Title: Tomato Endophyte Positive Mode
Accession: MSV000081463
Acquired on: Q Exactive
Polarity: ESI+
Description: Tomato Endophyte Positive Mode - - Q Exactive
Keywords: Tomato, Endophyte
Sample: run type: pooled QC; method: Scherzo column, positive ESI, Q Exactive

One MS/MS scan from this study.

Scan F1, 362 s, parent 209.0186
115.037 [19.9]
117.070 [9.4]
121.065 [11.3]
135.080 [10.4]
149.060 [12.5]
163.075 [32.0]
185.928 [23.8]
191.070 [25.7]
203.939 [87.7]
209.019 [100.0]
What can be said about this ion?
Composition C4H11NaO6P+; not identified further. A better scan would help confirm this.
